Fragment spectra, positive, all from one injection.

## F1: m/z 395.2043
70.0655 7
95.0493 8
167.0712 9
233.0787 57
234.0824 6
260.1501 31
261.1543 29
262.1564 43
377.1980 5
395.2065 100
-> Fragments with one fitting formula: 95.0493 C6H7O+, 70.0655 C4H8N+. No confident formula. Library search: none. Elutes at 3.0 min.

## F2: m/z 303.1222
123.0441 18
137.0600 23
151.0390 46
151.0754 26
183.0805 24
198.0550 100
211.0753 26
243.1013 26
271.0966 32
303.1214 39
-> C17H19O5+; most likely C17H18O5 as [M+H]+. No structure assigned. Elutes at 3.0 min.
Assigned peaks: 303.1214: C17H19O5+ (precursor); 271.0966: C16H15O4+ loss of CH4O; 243.1013: C15H15O3+ loss of C2H4O2; 211.0753: C14H11O2+ loss of C3H8O3; 183.0805: C13H11O+; 151.0754: C9H11O2+; 151.0390: C8H7O3+; 137.0600: C8H9O2+; 123.0441: C7H7O2+

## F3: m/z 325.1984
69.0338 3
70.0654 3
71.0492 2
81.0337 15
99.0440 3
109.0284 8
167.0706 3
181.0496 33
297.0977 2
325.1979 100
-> Fragments with one fitting formula: 109.0284 C6H5O2+, 99.0440 C5H7O2+, 81.0337 C5H5O+, 71.0492 C4H7O+, 70.0654 C4H8N+, 69.0338 C4H5O+. No confident formula. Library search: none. Elutes at 3.0 min.

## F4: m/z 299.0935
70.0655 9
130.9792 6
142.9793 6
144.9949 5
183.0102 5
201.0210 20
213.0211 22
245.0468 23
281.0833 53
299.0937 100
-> Likely iron adduct ion: FeC13H23O4+. Elutes at 3.0 min.

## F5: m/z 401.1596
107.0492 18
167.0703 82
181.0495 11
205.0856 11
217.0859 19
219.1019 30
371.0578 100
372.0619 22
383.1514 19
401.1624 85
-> Fragments with one fitting formula: 107.0492 C7H7O+. No confident formula. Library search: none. Elutes at 3.1 min.

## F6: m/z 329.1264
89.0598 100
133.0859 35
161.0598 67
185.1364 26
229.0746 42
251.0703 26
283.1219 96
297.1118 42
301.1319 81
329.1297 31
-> Losses from the precursor: CO to 301.1319, CH2O2 to 283.1219. Fragments with one fitting formula: 133.0859 C6H13O3+, 89.0598 C4H9O2+. Commonly read as 133.0859 (polyethylene glycol unit), 89.0598 (polyethylene glycol unit), though other structures fit. Candidate ion formulas, none certain: C15H22ClN2O4+ 0.11. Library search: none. Elutes at 3.1 min.

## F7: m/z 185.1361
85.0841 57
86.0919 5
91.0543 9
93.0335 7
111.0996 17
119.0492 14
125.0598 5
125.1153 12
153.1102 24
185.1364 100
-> Losses from the precursor: CH4O to 153.1102, C2H4O2 to 125.1153. No confident formula. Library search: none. Elutes at 3.1 min.

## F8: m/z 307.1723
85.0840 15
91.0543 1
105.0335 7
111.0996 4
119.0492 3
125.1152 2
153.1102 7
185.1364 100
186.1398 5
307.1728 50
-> Candidate ion formulas, none certain: C18H27O2S+ 0.50. If right, neutral C18H26O2S, [M+H]+. If C18H27O2S+: peaks explained: 185.1364 C11H21S+, 105.0335 C7H5O+. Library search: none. Elutes at 3.1 min.

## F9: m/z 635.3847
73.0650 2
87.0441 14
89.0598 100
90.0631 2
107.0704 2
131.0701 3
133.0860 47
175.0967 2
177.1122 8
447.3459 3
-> [M+H]+ of C28H58O15; probably HO-PEG14-OH, OCCOCCOCCOCCOCCOCCOCCOCCOCCOCCOCCOCCOCCOCCO or a near isomer. Elutes at 3.1 min.
Chance of each structure for C28H58O15 [M+H]+: 0.42 HO-PEG14-OH, OCCOCCOCCOCCOCCOCCOCCOCCOCCOCCOCCOCCOCCOCCO; 0.58 not listed
Assigned peaks: 177.1122: C8H17O4+; 133.0860: C6H13O3+; 89.0598: C4H9O2+; 87.0441: C4H7O2+

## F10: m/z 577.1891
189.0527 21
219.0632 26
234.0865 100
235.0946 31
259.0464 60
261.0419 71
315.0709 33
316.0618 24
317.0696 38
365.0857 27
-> C26H34NaO13+; most likely C26H34O13 as [M+Na]+. No structure assigned. Likely class: Tannins. A better scan would help confirm this. Elutes at 3.1 min.
Chance of each structure for C26H34O13 [M+Na]+: 0.18 COc1cc(C(=O)OCC2OC(Oc3c(OC)cc(CCCO)cc3OC)C(O)C(O)C2O)cc(OC)c1O (in silico); 0.82 not listed
Assigned peaks: 315.0709: C13H15O9+; 235.0946: C11H16NaO4+; 234.0865: C11H15NaO4+•; 219.0632: C10H12NaO4+; 189.0527: C9H10NaO3+

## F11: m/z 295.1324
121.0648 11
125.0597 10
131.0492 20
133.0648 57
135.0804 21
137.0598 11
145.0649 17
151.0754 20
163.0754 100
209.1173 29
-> Ion formula probably C19H19O3+. Elutes at 3.1 min.
Assigned peaks: 163.0754: C10H11O2+; 151.0754: C9H11O2+; 145.0649: C10H9O+; 137.0598: C8H9O2+; 135.0804: C9H11O+; 133.0648: C9H9O+; 131.0492: C9H7O+; 125.0597: C7H9O2+; 121.0648: C8H9O+

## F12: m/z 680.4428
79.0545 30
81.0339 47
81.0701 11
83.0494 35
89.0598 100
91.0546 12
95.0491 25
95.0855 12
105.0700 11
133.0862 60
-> [M+NH4]+ of C30H62O15; a weak lead is OCCOCCOCCOCCOCCOCCOCCCCOCCOCCOCCOCCOCCOCCOCCO or something close to it. Likely class: Organooxygen compounds. A better scan would help confirm this. Elutes at 3.1 min.
Chance of each structure for C30H62O15 [M+NH4]+: 0.30 CCOCCOCCOCCOCCOCCOCCOCCOCCOCCOCCOCCOCCOCCOCCO; 0.12 OCCOCCOCCOCCOCCOCCOCCCCOCCOCCOCCOCCOCCOCCOCCO; 0.58 not listed
Assigned peaks: 133.0862: C6H13O3+; 105.0700: C8H9+; 95.0855: C7H11+; 95.0491: C6H7O+; 91.0546: C7H7+; 89.0598: C4H9O2+; 83.0494: C5H7O+; 81.0701: C6H9+; 81.0339: C5H5O+; 79.0545: C6H7+

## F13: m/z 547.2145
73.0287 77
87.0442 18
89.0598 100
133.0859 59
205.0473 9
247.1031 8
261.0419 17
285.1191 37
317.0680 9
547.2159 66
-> Ion formula probably C26H36NaO11+. Elutes at 3.1 min.
Assigned peaks: 547.2159: C26H36NaO11+ (precursor); 285.1191: C10H21O9+; 205.0473: C9H10NaO4+; 133.0859: C6H13O3+; 89.0598: C4H9O2+; 87.0442: C4H7O2+; 73.0287: C3H5O2+

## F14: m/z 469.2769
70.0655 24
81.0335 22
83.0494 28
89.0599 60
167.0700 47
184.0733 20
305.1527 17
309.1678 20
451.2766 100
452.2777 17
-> Fragments with one fitting formula: 89.0599 C4H9O2+, 83.0494 C5H7O+, 81.0335 C5H5O+, 70.0655 C4H8N+. Commonly read as 89.0599 (polyethylene glycol unit), 70.0655 (proline immonium), though other structures fit. No confident formula. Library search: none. Elutes at 3.1 min.

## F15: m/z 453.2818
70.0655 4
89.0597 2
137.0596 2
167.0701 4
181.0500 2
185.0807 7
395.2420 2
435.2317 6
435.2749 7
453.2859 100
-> Fragments with one fitting formula: 89.0597 C4H9O2+, 70.0655 C4H8N+. Commonly read as 89.0597 (polyethylene glycol unit), 70.0655 (proline immonium), though other structures fit. No confident formula. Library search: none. Elutes at 3.1 min.

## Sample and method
Mass spectrometer: Q Exactive
Study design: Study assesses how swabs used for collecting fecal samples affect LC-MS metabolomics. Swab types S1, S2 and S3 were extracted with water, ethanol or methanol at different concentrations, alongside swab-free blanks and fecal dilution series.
Run type: blank
Method: C18 RP-UHPLC Q Exactive positive
Dataset: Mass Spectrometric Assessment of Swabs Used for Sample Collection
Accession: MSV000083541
